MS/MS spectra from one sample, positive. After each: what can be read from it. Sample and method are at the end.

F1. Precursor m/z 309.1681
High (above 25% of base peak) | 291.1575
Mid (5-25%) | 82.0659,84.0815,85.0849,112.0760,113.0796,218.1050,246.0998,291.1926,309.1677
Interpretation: Precursor loses H2O to 291.1575. Small ions: 112.0760 C6H10NO+, 84.0815 C5H10N+, 82.0659 C5H8N+. It comes off at 4.8 min.

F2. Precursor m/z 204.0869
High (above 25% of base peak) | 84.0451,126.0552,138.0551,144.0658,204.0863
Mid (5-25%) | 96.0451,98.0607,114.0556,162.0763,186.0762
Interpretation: [M+H-H2O]+ of C8H15NO6; probably N-acetylglucosamine, CC(=O)NC1C(O)OC(CO)C(O)C1O or a near isomer. Confidence 0.75. It comes off at 3.3 min.
Assigned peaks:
- m/z 84.0451 C4H6NO+
- m/z 96.0451 C5H6NO+
- m/z 98.0607 C5H8NO+
- m/z 114.0556 C5H8NO2+ loss of C3H6O3
- m/z 126.0552 C6H8NO2+ loss of C2H6O3
- m/z 138.0551 C7H8NO2+ loss of CH6O3
- m/z 144.0658 C6H10NO3+ loss of C2H4O2
- m/z 162.0763 C6H12NO4+ loss of C2H2O
- m/z 186.0762 C8H12NO4+ loss of H2O
- m/z 204.0863 C8H14NO5+ (precursor)
Chance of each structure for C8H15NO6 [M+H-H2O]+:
- N-acetylglucosamine, CC(=O)NC1C(O)OC(CO)C(O)C1O (0.22)
- N-Acetyl-D-Mannosamine, CC(=O)NC(C=O)C(O)C(O)C(O)CO (0.05)
- not listed (0.73)

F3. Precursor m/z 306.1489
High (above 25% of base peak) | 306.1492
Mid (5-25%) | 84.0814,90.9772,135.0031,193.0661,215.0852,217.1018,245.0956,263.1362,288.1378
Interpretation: Precursor loses H2O to 288.1378, C3H9NO2 to 215.0852. Small ions: 84.0814 C5H10N+. It comes off at 5.1 min.

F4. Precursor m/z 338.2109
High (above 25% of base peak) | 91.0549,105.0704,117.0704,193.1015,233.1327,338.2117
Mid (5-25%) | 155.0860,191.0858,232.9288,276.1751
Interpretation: Ranked ion formulas (unconfirmed): C22H28NO2+, score 0.81. If right, neutral C22H27NO2, [M+H]+. If C22H28NO2+: assigned ions: 276.1751 C20H22N+, 233.1327 C18H17+, 193.1015 C15H13+, 191.0858 C15H11+, 155.0860 C12H11+, 117.0704 C9H9+, 105.0704 C8H9+, 91.0549 C7H7+. It comes off at 6.1 min.

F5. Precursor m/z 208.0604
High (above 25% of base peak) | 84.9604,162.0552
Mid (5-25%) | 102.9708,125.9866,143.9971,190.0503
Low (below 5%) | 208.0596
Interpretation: Likely formula C10H9NO4 ([M+H]+, ion C10H10NO4+). Some main peaks are unassigned, so the spectrum may be mixed. It comes off at 2.0 min.

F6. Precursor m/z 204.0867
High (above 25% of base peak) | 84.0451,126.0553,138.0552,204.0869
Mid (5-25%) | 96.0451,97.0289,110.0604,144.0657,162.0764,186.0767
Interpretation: [M+H-H2O]+ of C8H15NO6; a weak lead is N-acetylglucosamine, CC(=O)NC1C(O)OC(CO)C(O)C1O or something close to it. Confidence 0.66. It comes off at 2.7 min.
Assigned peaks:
- m/z 84.0451 C4H6NO+
- m/z 96.0451 C5H6NO+
- m/z 97.0289 C5H5O2+
- m/z 110.0604 C6H8NO+ loss of C2H6O4
- m/z 126.0553 C6H8NO2+ loss of C2H6O3
- m/z 138.0552 C7H8NO2+ loss of CH6O3
- m/z 144.0657 C6H10NO3+ loss of C2H4O2
- m/z 162.0764 C6H12NO4+ loss of C2H2O
- m/z 186.0767 C8H12NO4+ loss of H2O
- m/z 204.0869 C8H14NO5+ (precursor)

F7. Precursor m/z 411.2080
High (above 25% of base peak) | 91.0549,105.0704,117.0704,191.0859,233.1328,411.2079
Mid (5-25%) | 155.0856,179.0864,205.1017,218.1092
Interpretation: Small ions: 155.0856 C12H11+, 117.0704 C9H9+, 105.0704 C8H9+, 91.0549 C7H7+. Ranked ion formulas (unconfirmed): C27H27N2O2+, score 0.40. It comes off at 7.5 min.

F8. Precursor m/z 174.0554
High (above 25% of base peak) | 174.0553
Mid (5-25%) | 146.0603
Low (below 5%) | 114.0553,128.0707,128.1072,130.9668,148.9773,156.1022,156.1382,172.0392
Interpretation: Likely formula C10H7NO2 ([M+H]+, ion C10H8NO2+). It comes off at 3.0 min.

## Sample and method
Source: Mus musculus
Instrument: Q Exactive
Preparation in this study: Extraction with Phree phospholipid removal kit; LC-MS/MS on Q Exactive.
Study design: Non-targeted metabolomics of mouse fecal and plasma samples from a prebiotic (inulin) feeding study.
Extract: Phree phospholipid removal kit
Material: plasma
Treatment: inulin prebiotic
Project: Plasma and Fecal Samples
Repository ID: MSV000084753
